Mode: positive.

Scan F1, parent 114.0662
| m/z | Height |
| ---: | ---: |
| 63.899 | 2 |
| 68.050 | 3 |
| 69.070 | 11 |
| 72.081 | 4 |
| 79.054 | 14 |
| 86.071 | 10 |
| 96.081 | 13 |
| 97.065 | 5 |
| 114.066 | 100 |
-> Best ion formula, uncertain: C4H8N3O+. This spectrum alone may not be enough to confirm it. The spectrum may be mixed. Observed at 24.0 min. Collision energy 40.

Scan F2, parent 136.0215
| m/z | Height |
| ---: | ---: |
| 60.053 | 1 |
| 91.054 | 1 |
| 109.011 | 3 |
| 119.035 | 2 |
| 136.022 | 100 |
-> Composition C7H6NS+; not identified further. Observed at 24.1 min. Collision energy 40.

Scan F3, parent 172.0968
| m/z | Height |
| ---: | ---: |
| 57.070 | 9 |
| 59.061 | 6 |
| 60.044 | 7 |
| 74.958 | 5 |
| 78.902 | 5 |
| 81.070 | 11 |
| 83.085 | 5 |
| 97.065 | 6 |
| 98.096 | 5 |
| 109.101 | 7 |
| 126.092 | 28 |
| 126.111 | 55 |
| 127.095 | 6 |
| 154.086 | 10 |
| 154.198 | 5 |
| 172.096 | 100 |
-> Composition C8H14NO3+; not identified further. The spectrum may be mixed. Observed at 24.0 min. Collision energy 40.

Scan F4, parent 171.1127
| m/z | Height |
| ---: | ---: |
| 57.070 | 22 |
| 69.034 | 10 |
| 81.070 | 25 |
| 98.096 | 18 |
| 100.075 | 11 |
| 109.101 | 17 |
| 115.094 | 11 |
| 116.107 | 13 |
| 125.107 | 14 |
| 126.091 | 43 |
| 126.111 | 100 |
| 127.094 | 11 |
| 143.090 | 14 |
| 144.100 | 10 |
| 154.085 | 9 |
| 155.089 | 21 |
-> Likely formula C8H14N2O2 ([M+H]+, ion C8H15N2O2+). Observed at 24.0 min. Collision energy 40.

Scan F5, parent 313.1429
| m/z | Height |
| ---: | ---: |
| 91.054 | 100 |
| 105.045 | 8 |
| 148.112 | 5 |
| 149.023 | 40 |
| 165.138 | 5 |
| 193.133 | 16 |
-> By mass alone: 148.112 C10H14N+, 105.045 C6H5N2+, 91.054 C7H7+. Commonly read as 91.054 (benzyl or tropylium), though other structures fit. Observed at 24.1 min. Collision energy 40.

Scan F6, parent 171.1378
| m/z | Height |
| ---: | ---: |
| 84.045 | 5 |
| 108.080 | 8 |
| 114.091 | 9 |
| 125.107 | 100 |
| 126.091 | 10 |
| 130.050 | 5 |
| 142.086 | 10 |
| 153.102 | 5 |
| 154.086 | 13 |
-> Best ion formula, uncertain: C10H19O2+. The spectrum may be mixed. Observed at 24.0 min. Collision energy 40.

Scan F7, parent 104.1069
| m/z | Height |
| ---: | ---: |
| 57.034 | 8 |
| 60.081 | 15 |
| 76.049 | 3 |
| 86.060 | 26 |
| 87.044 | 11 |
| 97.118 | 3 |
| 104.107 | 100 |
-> Composition C5H14NO+; not identified further. This scan alone may not settle the call. The spectrum may be mixed. Observed at 24.1 min. Collision energy 40.

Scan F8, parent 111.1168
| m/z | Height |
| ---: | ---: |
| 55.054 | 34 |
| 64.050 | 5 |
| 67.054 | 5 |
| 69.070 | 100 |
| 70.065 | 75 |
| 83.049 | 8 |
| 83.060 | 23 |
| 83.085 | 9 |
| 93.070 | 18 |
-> Neutral losses: C3H6 to 69.070, C4H8 to 55.054. By mass alone: 83.085 C6H11+, 69.070 C5H9+, 67.054 C5H7+, 55.054 C4H7+. The spectrum may be mixed. Observed at 24.0 min. Collision energy 40.

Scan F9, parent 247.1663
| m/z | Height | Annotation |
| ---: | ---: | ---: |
| 124.087 | 100 | C6H10N3+ |
| 148.087 | 5 | C8H10N3+ (C4H9N3 lost) |
-> Best ion formula, uncertain: C12H19N6+. Observed at 24.0 min. Collision energy 40.

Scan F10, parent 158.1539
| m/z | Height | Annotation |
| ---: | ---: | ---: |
| 57.070 | 8 | C4H9+ |
| 57.973 | 1 |  |
| 58.065 | 4 | C3H8N+ |
| 60.044 | 2 | C2H6NO+ (C7H14 lost) |
| 69.033 | 3 | C4H5O+ (C5H15N lost) |
| 75.935 | 3 |  |
| 84.081 | 1 | C5H10N+ (C4H10O lost) |
| 85.065 | 2 | C5H9O+ (C4H11N lost) |
| 88.039 | 20 |  |
| 89.042 | 1 |  |
| 93.946 | 2 |  |
| 99.007 | 2 |  |
| 102.091 | 25 | C5H12NO+ (C4H8 lost) |
| 112.076 | 13 |  |
| 116.962 | 2 |  |
| 130.050 | 2 |  |
| 134.972 | 1 |  |
| 151.196 | 1 |  |
| 158.154 | 100 | C9H20NO+ (precursor) |
-> Best ion formula, uncertain: C9H20NO+. Observed at 24.0 min. Collision energy 40.

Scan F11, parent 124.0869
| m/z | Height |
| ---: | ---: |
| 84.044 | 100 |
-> Best ion formula, uncertain: C6H10N3+. Some main peaks are unassigned, so the spectrum may be mixed. Observed at 24.1 min. Collision energy 40.

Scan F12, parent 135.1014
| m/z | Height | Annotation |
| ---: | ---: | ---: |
| 59.049 | 92 | C3H7O+ (C3H8O2 lost) |
| 73.065 | 100 | C4H9O+ (C2H6O2 lost) |
| 89.059 | 23 | C4H9O2+ (C2H6O lost) |
| 90.893 | 19 |  |
| 107.085 | 35 |  |
| 125.075 | 18 |  |
-> [M+H]+ of C6H14O3; a weak lead is 2-(2-Ethoxyethoxy)ethanol, CCOCCOCCO or something close to it. Likely class: Organooxygen compounds. Observed at 24.0 min. Collision energy 40.
Chance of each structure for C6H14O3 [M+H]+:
  44% 2-(2-Ethoxyethoxy)ethanol, CCOCCOCCO
  56% none of these

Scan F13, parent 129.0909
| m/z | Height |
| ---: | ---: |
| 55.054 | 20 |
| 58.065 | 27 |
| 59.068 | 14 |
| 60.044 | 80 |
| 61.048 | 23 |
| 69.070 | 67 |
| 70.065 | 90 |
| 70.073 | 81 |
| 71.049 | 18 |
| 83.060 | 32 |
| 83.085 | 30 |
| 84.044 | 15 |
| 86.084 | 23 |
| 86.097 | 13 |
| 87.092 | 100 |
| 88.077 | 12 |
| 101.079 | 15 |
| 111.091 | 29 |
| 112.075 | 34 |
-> Neutral losses: CH2O2 to 83.085, C2H4O2 to 69.070. By mass alone: 87.092 C4H11N2+, 84.044 C4H6NO+, 83.085 C6H11+, 83.060 C4H7N2+, 71.049 C4H7O+, 70.065 C4H8N+, 69.070 C5H9+, 60.044 C2H6NO+, 58.065 C3H8N+, 55.054 C4H7+. Commonly read as 84.044 (glutamate or glutamine fragment), 70.065 (proline immonium), though other structures fit. The spectrum may be mixed. Observed at 24.1 min. Collision energy 40.

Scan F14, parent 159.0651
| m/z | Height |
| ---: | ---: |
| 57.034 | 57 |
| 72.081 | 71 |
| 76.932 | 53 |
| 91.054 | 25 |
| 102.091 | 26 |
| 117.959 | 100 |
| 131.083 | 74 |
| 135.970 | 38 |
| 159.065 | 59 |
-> Best ion formula, uncertain: C7H11O4+. Observed at 24.0 min. Collision energy 40.

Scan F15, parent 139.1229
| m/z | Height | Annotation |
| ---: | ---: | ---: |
| 69.033 | 7 |  |
| 69.069 | 3 | C5H9+ (C3H6N2 lost) |
| 70.065 | 3 | C4H8N+ (C4H7N lost) |
| 81.071 | 2 | C6H9+ (C2H6N2 lost) |
| 83.049 | 4 |  |
| 93.070 | 4 | C7H9+ (CH6N2 lost) |
| 95.085 | 5 | C7H11+ (CH4N2 lost) |
| 97.065 | 3 |  |
| 98.096 | 8 | C6H12N+ (C2H3N lost) |
| 99.127 | 3 |  |
| 111.055 | 3 |  |
| 111.091 | 10 | C6H11N2+ (C2H4 lost) |
| 121.039 | 6 |  |
| 121.101 | 4 |  |
| 139.123 | 100 | C8H15N2+ (precursor) |
-> Composition C8H15N2+; not identified further. This scan alone may not settle the call. The spectrum may be mixed. Observed at 24.0 min. Collision energy 40.

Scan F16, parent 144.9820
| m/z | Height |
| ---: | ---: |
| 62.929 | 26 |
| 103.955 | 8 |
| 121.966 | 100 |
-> Reads as inorganic or metal-containing ion. Observed at 24.0 min. Collision energy 40.

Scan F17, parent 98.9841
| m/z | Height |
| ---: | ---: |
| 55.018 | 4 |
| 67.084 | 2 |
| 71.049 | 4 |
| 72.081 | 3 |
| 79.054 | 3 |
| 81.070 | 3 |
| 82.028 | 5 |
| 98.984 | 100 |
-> Best ion formula, uncertain: C2H4KO2+. May be an in-source fragment. The spectrum may be mixed. Observed at 24.0 min. Collision energy 40.

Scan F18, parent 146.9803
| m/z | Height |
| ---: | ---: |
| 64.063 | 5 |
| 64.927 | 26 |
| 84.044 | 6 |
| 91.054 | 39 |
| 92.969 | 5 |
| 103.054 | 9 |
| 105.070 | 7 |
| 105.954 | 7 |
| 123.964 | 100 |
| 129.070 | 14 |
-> Reads as inorganic or metal-containing ion. This scan alone may not settle the call. The spectrum may be mixed. Observed at 24.0 min. Collision energy 40.

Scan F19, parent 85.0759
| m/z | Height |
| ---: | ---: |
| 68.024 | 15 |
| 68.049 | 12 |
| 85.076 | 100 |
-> Likely formula C4H8N2 ([M+H]+, ion C4H9N2+). Observed at 24.0 min. Collision energy 40.

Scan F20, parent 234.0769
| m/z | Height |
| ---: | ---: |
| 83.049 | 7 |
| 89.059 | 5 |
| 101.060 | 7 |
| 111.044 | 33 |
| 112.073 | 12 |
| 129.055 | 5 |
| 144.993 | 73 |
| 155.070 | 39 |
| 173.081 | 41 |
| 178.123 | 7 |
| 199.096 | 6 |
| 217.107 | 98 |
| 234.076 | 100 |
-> Best ion formula, uncertain: C7H17NNaO4S+. The spectrum may be mixed. Observed at 24.0 min. Collision energy 40.

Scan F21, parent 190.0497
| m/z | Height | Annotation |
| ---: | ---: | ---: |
| 98.060 | 23 |  |
| 116.071 | 38 |  |
| 121.028 | 10 | C7H5O2+ (C3H3NO lost) |
| 149.023 | 100 | C8H5O3+ (C2H3N lost) |
-> Best ion formula, uncertain: C10H8NO3+. The spectrum may be mixed. Observed at 24.0 min. Collision energy 40.

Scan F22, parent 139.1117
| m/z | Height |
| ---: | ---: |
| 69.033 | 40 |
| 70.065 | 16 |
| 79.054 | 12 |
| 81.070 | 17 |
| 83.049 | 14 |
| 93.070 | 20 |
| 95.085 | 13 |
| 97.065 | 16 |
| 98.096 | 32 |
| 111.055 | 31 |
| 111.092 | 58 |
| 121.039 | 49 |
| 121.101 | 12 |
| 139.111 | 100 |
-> Neutral losses: C2H6O to 93.070. By mass alone: 121.101 C9H13+, 111.092 C6H11N2+, 98.096 C6H12N+, 97.065 C6H9O+, 93.070 C7H9+, 83.049 C5H7O+, 81.070 C6H9+, 79.054 C6H7+, 70.065 C4H8N+, 69.033 C4H5O+. Commonly read as 70.065 (proline immonium), though other structures fit. The spectrum may be mixed. Observed at 24.0 min. Collision energy 40.

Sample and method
Mass spectrometer: Thermo Q Exactive HF-X Orbitrap
Study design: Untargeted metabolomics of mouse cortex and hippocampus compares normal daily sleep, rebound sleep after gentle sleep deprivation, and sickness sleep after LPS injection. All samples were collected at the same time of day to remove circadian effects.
Run type: pooled QC
Method: data-dependent MS/MS, positive mode
Sample metadata: material: Brain; chromatography: HILIC; SeQuant ZIC- pHILIC (150 x 2.1mm,5um)
Project: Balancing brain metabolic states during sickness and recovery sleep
